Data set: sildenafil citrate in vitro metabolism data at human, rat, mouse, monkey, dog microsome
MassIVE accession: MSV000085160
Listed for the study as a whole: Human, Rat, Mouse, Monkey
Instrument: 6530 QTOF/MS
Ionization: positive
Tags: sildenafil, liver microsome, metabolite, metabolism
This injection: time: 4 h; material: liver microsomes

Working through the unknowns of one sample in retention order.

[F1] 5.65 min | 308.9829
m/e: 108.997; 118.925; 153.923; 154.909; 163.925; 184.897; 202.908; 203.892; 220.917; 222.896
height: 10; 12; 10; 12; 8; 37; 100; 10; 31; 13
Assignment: Reads as inorganic or metal-containing ion. Confidence 0.65.

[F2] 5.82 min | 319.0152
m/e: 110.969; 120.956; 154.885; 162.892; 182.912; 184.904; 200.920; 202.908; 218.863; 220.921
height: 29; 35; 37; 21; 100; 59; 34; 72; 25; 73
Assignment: Reads as inorganic or metal-containing ion. Confidence 0.65.

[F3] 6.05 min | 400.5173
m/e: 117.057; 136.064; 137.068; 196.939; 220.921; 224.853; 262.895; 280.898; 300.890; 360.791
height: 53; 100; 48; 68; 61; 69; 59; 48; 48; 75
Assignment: Reads as inorganic or metal-containing ion. Confidence 0.65.

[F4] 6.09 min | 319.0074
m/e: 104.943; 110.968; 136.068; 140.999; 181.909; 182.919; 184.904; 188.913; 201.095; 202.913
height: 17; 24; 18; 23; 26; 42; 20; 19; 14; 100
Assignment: Reads as inorganic or metal-containing ion. Confidence 0.65.

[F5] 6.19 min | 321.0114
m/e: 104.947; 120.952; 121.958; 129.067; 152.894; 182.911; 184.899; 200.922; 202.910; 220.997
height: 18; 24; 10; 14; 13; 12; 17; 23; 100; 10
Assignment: Reads as inorganic or metal-containing ion. Confidence 0.65.

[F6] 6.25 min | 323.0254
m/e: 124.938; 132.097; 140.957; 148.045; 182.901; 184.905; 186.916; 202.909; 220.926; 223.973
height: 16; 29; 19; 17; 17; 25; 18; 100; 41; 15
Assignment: Reads as inorganic or metal-containing ion. Confidence 0.65.

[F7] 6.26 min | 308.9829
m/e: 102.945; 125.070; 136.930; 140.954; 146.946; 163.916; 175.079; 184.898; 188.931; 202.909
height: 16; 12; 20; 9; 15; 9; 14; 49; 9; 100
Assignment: Reads as inorganic or metal-containing ion. Confidence 0.65.

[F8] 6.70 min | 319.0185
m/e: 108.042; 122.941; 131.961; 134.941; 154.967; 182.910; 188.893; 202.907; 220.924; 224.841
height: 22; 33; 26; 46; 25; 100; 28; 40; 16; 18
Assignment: Reads as inorganic or metal-containing ion. Confidence 0.65.

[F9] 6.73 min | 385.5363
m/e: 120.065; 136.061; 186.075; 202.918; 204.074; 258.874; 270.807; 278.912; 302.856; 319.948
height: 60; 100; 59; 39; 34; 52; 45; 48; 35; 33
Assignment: Reads as inorganic or metal-containing ion. Confidence 0.65.

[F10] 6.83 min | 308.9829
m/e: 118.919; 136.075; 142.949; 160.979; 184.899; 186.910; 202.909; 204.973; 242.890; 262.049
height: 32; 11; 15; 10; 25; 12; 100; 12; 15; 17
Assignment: Reads as inorganic or metal-containing ion. Confidence 0.65.

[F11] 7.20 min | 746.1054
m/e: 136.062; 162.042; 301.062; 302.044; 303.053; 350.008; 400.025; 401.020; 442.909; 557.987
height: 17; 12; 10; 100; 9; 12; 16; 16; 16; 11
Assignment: By mass alone: 162.042 C6H4N5O+, 136.062 C5H6N5+. Possible markers: 136.062 (protonated adenine).

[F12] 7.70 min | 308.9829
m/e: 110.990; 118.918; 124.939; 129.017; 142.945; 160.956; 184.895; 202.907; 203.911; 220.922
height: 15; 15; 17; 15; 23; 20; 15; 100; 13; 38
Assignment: Reads as inorganic or metal-containing ion. Confidence 0.65.

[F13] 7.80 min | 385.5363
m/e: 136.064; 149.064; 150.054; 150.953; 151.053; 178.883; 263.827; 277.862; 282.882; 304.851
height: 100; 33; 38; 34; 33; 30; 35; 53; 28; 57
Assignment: Reads as inorganic or metal-containing ion. Confidence 0.65.

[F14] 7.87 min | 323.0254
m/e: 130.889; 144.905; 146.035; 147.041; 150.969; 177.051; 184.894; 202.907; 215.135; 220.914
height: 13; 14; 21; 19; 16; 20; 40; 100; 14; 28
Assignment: Reads as inorganic or metal-containing ion. Confidence 0.65.

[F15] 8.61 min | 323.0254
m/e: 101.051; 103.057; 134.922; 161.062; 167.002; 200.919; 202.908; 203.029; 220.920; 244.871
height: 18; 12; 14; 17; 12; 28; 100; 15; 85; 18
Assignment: Reads as inorganic or metal-containing ion. Confidence 0.65.

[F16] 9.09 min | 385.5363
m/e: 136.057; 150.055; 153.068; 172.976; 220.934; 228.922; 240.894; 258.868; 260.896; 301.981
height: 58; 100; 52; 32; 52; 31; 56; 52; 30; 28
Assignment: Reads as inorganic or metal-containing ion. Confidence 0.65.

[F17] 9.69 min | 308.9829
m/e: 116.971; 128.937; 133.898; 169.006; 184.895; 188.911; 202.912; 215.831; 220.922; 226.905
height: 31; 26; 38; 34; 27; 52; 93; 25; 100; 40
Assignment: Reads as inorganic or metal-containing ion. Confidence 0.65.

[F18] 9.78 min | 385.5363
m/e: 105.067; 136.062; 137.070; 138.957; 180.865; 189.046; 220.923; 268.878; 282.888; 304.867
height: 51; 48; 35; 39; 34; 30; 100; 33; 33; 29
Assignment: Reads as inorganic or metal-containing ion. Confidence 0.65.

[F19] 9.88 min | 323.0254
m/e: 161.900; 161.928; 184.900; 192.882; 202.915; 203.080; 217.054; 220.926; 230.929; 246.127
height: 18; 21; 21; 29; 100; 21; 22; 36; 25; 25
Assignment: Reads as inorganic or metal-containing ion. Confidence 0.65.

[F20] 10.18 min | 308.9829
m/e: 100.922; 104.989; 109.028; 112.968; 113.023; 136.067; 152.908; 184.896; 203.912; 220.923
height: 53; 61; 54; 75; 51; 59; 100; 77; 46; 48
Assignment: Reads as inorganic or metal-containing ion. Confidence 0.65.

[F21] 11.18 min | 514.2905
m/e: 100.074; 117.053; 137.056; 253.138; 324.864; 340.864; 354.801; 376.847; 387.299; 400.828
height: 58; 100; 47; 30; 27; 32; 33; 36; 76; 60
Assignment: No confident match or formula.

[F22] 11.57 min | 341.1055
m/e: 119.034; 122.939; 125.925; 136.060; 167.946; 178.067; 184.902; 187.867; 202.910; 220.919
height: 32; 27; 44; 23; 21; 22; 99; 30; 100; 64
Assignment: By mass alone: 119.034 C4H7O4+.

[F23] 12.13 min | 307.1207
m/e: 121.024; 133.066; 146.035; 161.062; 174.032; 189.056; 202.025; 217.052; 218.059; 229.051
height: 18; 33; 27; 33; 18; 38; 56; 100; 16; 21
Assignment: Mass differences fit C6H10O4 to 161.062.

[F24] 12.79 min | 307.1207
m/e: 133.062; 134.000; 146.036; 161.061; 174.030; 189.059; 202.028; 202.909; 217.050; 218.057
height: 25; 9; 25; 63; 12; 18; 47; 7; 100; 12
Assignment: Mass differences fit C6H10O4 to 161.061.

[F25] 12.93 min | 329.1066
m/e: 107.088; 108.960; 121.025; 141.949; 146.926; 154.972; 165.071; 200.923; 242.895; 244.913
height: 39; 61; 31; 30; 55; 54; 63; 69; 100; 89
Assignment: By mass alone: 165.071 C13H9+.

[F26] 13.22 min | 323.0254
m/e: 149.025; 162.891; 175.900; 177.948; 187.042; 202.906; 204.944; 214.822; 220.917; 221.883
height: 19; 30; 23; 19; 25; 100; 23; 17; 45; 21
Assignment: Reads as inorganic or metal-containing ion. Confidence 0.65.

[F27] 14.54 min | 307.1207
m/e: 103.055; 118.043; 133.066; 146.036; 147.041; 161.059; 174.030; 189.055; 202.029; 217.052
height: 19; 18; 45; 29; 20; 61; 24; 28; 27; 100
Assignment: By mass alone: 103.055 C8H7+.

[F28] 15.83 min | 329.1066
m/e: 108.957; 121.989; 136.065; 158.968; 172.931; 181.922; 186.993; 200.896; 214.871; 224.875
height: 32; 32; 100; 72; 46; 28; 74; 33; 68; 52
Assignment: Unknown.

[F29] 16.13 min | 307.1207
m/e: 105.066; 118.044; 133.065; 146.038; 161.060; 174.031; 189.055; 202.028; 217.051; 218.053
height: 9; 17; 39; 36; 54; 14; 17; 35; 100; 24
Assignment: By mass alone: 133.065 C9H9O+.

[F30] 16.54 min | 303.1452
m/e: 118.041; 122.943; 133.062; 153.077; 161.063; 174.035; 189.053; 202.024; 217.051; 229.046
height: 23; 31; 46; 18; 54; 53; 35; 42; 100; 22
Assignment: No confident match or formula.

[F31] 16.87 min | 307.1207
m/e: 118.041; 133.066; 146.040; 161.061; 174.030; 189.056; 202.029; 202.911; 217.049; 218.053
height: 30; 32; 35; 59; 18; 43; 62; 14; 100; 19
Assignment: Mass differences fit C6H10O4 to 161.061. By mass alone: 118.041 C6H4N3+.

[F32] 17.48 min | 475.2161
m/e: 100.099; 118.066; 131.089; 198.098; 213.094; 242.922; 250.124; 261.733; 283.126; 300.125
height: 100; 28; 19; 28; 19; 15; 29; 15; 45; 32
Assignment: By mass alone: 118.066 C8H8N+.

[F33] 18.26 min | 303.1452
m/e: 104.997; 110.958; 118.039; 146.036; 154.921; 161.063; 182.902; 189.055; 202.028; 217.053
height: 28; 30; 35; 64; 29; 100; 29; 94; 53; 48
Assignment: No confident match or formula.

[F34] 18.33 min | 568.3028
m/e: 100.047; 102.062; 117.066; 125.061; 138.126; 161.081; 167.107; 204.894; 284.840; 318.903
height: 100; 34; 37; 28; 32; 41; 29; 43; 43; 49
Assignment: By mass alone: 167.107 C10H15O2+, 117.066 C4H9N2O2+.
